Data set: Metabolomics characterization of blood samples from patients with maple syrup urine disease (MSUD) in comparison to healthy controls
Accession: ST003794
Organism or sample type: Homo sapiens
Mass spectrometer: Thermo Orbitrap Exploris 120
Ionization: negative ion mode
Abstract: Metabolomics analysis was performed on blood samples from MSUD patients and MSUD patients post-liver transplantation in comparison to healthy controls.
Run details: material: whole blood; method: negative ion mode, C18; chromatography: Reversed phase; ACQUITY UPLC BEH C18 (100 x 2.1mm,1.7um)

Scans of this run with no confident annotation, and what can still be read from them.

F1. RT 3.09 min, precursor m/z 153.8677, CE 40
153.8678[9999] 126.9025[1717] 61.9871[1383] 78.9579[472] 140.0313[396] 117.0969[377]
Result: Likely inorganic or metal-containing ion. Estimated probability 0.65.

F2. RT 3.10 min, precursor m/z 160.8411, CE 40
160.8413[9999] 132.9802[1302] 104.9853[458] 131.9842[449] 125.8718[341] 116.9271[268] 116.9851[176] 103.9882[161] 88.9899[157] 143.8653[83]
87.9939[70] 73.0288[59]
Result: Likely inorganic or metal-containing ion. Estimated probability 0.80.

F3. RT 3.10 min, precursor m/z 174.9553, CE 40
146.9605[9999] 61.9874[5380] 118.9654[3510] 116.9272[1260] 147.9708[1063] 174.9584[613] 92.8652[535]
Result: Likely inorganic or metal-containing ion. Estimated probability 0.80.

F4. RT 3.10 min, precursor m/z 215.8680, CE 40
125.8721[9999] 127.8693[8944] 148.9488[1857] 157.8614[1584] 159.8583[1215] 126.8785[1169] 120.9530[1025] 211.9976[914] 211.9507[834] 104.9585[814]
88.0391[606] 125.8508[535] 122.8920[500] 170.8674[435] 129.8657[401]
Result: Likely inorganic or metal-containing ion. Estimated probability 0.80.

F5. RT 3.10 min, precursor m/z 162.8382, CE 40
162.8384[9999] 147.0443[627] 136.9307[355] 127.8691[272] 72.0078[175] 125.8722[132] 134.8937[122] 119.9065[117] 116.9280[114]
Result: Likely inorganic or metal-containing ion. Estimated probability 0.80.

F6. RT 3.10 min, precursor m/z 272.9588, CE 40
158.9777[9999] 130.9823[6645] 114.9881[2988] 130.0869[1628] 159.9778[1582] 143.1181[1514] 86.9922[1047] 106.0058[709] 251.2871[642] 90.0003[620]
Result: Likely inorganic or metal-containing ion. Estimated probability 0.80.

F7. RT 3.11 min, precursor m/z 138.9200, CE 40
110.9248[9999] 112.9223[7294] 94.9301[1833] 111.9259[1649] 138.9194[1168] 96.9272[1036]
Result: Likely inorganic or metal-containing ion. Estimated probability 0.80.

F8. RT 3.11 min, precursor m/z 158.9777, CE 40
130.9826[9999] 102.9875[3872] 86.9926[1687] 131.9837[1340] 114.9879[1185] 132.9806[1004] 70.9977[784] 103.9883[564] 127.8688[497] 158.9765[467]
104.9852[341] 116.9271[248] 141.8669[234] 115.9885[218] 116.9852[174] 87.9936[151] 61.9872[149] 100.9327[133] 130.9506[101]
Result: Neutral losses: CO to 130.9826, CO2 to 114.9879.

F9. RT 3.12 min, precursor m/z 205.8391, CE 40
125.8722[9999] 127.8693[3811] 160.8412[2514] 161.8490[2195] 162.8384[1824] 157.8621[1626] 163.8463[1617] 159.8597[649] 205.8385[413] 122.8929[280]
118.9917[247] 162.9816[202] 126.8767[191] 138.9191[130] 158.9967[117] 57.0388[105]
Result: Likely inorganic or metal-containing ion. Estimated probability 0.80.

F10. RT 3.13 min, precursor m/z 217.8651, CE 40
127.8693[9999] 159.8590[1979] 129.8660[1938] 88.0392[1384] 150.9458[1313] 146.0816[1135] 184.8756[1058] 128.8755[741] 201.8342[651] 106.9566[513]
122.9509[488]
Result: Likely inorganic or metal-containing ion. Estimated probability 0.80.

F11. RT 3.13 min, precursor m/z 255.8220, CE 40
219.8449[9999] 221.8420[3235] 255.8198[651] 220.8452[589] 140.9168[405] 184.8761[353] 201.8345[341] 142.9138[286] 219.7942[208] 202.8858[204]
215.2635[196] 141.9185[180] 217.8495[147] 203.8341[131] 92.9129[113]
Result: Likely inorganic or metal-containing ion. Estimated probability 0.80.

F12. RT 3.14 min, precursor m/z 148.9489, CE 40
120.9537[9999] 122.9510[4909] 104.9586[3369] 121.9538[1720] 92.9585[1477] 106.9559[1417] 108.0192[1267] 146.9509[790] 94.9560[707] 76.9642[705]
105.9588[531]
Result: Likely inorganic or metal-containing ion. Estimated probability 0.80.

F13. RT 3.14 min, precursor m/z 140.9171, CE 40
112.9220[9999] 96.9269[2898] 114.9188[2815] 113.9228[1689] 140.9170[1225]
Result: Likely inorganic or metal-containing ion. Estimated probability 0.80.

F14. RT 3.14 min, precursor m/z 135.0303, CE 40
135.0299[9999](C5H3N4O- precursor) 92.0243[7031](C4H2N3-) 99.9246[403] 80.0629[363]
Result: Ion formula probably C5H3N4O-. Estimated probability 0.72.

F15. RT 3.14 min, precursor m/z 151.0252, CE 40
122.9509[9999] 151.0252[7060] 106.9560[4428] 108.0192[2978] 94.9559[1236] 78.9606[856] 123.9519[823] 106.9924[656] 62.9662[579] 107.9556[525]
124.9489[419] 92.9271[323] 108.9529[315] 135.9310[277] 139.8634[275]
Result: Likely inorganic or metal-containing ion. Estimated probability 0.80. The spectrum may be mixed.
